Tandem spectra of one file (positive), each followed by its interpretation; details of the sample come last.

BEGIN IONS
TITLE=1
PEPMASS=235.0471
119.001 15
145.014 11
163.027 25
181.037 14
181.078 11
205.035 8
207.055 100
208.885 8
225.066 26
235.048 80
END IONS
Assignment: Reads as metal adduct ion. Eluted at 35 s.

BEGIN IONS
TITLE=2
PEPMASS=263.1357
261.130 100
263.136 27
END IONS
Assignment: Ion formula probably C12H20N2NaO3+. This ion alone may not settle the call. Eluted at 121 s.

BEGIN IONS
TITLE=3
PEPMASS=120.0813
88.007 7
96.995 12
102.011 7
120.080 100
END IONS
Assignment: Ion formula probably C8H10N+. A better scan would help confirm this. Eluted at 42 s.

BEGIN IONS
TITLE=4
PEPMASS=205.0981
115.059 6
130.065 8 C9H8N+ indolylmethyl (quinolinium)
144.079 19
146.059 49 C9H8NO+ loss of C2H5NO
159.092 8 C10H11N2+ tryptophan immonium
166.992 6
170.058 6
188.071 100 C11H10NO2+ loss of NH3
189.072 8
205.096 8 C11H13N2O2+ (precursor)
END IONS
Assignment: [M+H]+ of C11H12N2O2, probably Tryptophan, NC(Cc1c[nH]c2ccccc12)C(=O)O. Class: Indoles and derivatives. A better scan would help confirm this. Eluted at 107 s.
Chance of each structure for C11H12N2O2 [M+H]+: Tryptophan, NC(Cc1c[nH]c2ccccc12)C(=O)O (0.87); not listed (0.13)

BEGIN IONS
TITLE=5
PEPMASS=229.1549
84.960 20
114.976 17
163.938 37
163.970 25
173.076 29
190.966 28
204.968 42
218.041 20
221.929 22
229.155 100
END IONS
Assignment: Ion formula probably C11H21N2O3+. A better scan would help confirm this. Some main peaks are unassigned, so the spectrum may be mixed. Eluted at 82 s.

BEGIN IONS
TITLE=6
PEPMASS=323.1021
163.026 14 C8H5NO3+•
189.043 28 C10H7NO3+•
207.050 12
208.059 12 C10H10NO4+ loss of C8H5N
233.075 29
251.080 27 C15H11N2O2+ loss of C3H4O2
277.095 100 C17H13N2O2+ loss of CH2O2
278.098 18
295.105 15
323.099 24 C18H15N2O4+ (precursor)
END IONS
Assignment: C18H15N2O4+; most likely C18H14N2O4 as [M+H]+. No structure assigned. A better scan would help confirm this. Eluted at 119 s.

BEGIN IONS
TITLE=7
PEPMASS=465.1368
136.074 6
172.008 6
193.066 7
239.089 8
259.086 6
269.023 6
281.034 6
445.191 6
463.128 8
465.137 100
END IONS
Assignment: Ion formula probably C20H26NaO11+. A better scan would help confirm this. Eluted at 130 s.

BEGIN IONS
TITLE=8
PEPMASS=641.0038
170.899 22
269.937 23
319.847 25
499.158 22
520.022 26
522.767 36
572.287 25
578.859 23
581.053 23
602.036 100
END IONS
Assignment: Reads as inorganic or metal-containing ion. Eluted at 82 s.

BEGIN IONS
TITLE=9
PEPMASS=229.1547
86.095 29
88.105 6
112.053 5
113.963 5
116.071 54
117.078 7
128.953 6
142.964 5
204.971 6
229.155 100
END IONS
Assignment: C11H21N2O3+; most likely C11H20N2O3 as [M+H]+. No structure assigned. Eluted at 122 s.

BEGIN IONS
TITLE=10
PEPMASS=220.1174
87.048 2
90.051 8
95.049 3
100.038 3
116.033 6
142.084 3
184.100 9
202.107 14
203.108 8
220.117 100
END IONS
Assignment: Tentatively pantothenic acid, CC(C)(CO)C(O)C(=O)NCCC(=O)O (C9H17NO5, [M+H]+). Eluted at 67 s.

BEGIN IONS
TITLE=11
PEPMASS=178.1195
81.070 9 C6H9+ loss of C3H8NNaO
84.957 7
85.023 12
91.053 14 C7H7+ loss of C2H10NNaO
115.984 8
118.082 8
119.047 23 C6H8NaO+ loss of C3H9N
178.121 100 C9H17NNaO+ (precursor)
END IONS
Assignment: Ion formula probably C9H17NNaO+. This ion alone may not settle the call. Eluted at 109 s.

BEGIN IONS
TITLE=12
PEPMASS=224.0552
122.108 6
144.043 4
162.055 100 C9H8NO2+ loss of CH2O3
164.031 5
164.085 8
177.064 4
178.097 5
187.885 5
208.097 7
210.888 5
END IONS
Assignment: Ion formula probably C10H10NO5+. Eluted at 40 s.
Chance of each structure for C10H9NO5 [M+H]+: O=C(O)CC12OC1(O)Nc1ccc(O)cc12 (in silico) (0.05); 3,6,7-trihydroxy-4H-isoquinoline-3-carboxylic acid, O=C(O)C1(O)Cc2cc(O)c(O)cc2C=N1 (0.05); not listed (0.90)

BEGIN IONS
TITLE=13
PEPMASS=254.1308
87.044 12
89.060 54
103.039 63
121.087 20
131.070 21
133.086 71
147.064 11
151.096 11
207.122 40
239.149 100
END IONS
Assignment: Unknown. Eluted at 120 s.

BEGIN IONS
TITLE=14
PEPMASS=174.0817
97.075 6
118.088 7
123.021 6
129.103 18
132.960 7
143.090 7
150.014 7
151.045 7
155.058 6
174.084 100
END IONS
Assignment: Fragments with one fitting formula: 129.103 C6H13N2O+. Eluted at 31 s.

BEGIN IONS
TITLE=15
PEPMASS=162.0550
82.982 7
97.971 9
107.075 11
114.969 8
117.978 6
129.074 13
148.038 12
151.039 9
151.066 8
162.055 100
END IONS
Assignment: The ion is C9H8NO2+. A better scan would help confirm this. Eluted at 37 s.

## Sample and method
Organism or sample type: Homo sapiens
Acquired on: maXis impact HD
Material: stool (fecal swab)
Extract: 90% ethanol-water
Method: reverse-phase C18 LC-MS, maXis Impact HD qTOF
Project: American Gut Phase 1 - Metabolomics
Repository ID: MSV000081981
